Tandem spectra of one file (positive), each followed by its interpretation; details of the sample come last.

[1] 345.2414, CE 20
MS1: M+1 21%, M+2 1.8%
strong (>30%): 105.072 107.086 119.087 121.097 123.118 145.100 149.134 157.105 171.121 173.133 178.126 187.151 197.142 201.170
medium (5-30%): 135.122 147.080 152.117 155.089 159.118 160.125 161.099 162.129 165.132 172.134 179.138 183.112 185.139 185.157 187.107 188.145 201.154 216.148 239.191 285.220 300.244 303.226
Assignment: Best ion formula, uncertain: C22H33O3+. Some main peaks are unassigned, so the spectrum may be mixed. Observed at 1.2 min.

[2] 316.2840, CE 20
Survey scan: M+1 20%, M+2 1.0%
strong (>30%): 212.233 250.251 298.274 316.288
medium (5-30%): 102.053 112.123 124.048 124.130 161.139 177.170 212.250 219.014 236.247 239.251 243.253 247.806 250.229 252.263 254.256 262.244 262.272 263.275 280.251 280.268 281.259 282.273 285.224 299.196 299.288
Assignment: Best ion formula, uncertain: C18H38NO3+. Observed at 1.1 min.

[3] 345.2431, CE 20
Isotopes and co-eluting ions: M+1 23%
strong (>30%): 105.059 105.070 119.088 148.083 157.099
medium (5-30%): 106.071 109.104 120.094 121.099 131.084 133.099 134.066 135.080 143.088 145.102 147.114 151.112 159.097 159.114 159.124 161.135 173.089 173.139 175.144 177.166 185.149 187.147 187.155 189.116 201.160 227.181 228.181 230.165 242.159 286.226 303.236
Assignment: Best ion formula, uncertain: C22H33O3+. Some main peaks are unassigned, so the spectrum may be mixed. Observed at 1.2 min.

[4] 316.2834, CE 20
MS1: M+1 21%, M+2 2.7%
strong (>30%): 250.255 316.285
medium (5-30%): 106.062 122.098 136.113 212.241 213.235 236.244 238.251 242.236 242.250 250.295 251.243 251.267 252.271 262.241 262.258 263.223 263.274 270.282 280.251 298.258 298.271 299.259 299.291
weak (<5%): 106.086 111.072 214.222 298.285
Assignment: Best ion formula, uncertain: C18H38NO3+. Confidence 0.86. Observed at 1.1 min.
Structure candidates, most likely first: FA 18:1+1O, CCCCCCCCC1OC1CCCCCCCC(=O)O as [M+NH4]+ 10% | 2-(hydroxymethyl)-5-tridecylpyrrolidine-3,4-diol, CCCCCCCCCCCCCC1NC(CO)C(O)C1O as [M+H]+ 6% | none of these 84%
Peaks: m/z 316.285 precursor | m/z 299.259 C18H35O3+ (NH3 lost) | m/z 298.271 C18H36NO2+ (H2O lost) | m/z 252.271 C17H34N+ (CH2O2 + H2O lost) | m/z 250.255 C17H32N+ (CH6O3 lost) | m/z 242.250 C15H32NO+ (C3H6O2 lost) | m/z 238.251 C16H32N+ (C2H6O3 lost) | m/z 136.113 C9H14N+ | m/z 106.086 C4H12NO2+

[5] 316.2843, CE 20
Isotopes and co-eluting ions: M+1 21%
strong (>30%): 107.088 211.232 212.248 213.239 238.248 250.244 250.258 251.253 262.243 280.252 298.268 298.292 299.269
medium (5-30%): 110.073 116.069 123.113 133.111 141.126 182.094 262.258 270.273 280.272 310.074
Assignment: Best ion formula, uncertain: C18H38NO3+. A better scan would help confirm this. Some main peaks are unassigned, so the spectrum may be mixed. Observed at 1.1 min.

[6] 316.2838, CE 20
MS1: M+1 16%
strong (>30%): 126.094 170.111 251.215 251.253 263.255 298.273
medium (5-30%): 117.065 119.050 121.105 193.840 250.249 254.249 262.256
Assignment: Best ion formula, uncertain: C18H38NO3+. A better scan would help confirm this. Some main peaks are unassigned, so the spectrum may be mixed. Observed at 1.1 min.

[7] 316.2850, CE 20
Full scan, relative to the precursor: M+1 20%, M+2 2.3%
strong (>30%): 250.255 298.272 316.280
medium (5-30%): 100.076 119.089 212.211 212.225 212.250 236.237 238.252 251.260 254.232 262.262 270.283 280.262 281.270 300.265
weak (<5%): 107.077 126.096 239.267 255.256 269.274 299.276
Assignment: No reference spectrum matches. Ranked ion formulas (unconfirmed): C18H38NO3+ (66% of fragment height). The first would be C18H37NO3 as [M+H]+. If C18H38NO3+: main product ions: 298.272 C18H36NO2+, 280.262 C18H34NO+, 250.255 C17H32N+, 238.252 C16H32N+, 236.237 C16H30N+, 100.076 C5H10NO+. Observed at 1.0 min.

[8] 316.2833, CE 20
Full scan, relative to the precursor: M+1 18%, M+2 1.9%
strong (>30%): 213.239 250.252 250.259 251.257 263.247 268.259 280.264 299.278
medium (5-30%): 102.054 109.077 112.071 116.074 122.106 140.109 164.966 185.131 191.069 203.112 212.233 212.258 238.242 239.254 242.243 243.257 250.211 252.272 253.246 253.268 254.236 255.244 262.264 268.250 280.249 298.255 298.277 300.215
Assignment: Best ion formula, uncertain: C18H38NO3+. Some main peaks are unassigned, so the spectrum may be mixed. Observed at 1.1 min.

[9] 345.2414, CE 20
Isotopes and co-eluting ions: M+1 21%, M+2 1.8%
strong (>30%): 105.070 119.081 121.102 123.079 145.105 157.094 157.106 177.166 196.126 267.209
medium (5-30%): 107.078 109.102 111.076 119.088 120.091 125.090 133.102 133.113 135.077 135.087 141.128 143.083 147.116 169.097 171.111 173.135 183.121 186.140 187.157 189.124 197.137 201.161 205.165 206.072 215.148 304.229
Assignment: The ion is C22H33O3+. A better scan would help confirm this. Some main peaks are unassigned, so the spectrum may be mixed. Observed at 1.2 min.

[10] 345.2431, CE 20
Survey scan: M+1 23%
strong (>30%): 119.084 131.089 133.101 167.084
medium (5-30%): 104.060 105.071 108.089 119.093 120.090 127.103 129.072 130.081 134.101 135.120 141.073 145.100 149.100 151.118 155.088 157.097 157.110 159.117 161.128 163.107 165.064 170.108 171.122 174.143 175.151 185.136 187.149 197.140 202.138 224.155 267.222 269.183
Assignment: Best ion formula, uncertain: C22H33O3+. Some main peaks are unassigned, so the spectrum may be mixed. Observed at 1.2 min.

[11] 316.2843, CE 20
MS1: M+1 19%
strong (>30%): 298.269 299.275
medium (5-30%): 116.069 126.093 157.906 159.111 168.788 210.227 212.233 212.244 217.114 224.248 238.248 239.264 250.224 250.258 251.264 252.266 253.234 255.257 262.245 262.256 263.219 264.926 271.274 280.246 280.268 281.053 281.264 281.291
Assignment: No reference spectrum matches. No confident formula. Fragments with one fitting formula: 116.069 C5H10NO2+. Observed at 1.1 min.

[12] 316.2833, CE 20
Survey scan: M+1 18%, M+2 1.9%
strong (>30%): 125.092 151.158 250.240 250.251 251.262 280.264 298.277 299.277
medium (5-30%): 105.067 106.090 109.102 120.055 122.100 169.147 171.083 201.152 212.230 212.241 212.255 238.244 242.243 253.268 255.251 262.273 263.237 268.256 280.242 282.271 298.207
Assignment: Best ion formula, uncertain: C18H38NO3+. Observed at 1.1 min.

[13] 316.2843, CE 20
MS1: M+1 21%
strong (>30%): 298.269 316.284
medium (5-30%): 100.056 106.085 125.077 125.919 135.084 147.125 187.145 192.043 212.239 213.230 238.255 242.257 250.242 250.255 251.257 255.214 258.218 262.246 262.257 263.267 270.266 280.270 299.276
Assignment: Best ion formula, uncertain: C18H38NO3+. A better scan would help confirm this. Observed at 1.1 min.

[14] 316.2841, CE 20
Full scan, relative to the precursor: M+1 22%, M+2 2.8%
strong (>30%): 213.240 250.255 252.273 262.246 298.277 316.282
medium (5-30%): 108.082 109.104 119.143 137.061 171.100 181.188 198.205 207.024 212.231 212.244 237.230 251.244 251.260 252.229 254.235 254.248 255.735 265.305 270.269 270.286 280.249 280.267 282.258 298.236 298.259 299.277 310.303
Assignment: Best ion formula, uncertain: C18H38NO3+. Observed at 1.1 min.

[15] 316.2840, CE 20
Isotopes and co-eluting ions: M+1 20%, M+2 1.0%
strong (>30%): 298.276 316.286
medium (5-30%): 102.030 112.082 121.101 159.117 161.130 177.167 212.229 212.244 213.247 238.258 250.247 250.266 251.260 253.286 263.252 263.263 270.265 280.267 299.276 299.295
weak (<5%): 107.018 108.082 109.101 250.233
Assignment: Best ion formula, uncertain: C18H38NO3+. Confidence 0.61. Observed at 1.1 min.
Structure candidates for C18H37NO3 [M+H]+, most likely first: Prosopine, CC(O)CCCCCCCCCCC1CCC(O)C(CO)N1 10% | none of these 90%
Peaks: m/z 316.286 precursor | m/z 298.276 C18H36NO2+ (H2O lost) | m/z 159.117 C12H15+ | m/z 109.101 C8H13+ | m/z 108.082 C7H10N+

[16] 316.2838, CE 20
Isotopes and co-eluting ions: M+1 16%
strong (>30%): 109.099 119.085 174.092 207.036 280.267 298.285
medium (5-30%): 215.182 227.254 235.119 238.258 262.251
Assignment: Best ion formula, uncertain: C18H38NO3+. A better scan would help confirm this. Some main peaks are unassigned, so the spectrum may be mixed. Observed at 1.1 min.

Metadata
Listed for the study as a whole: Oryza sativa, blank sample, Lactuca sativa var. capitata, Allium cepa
MS platform: Waters Xevo G2 Q-Tof
This injection: tissue: leaf, stem; organism: Stevia rebaudiana; growth med: soil (promix and vermiculite)
Project: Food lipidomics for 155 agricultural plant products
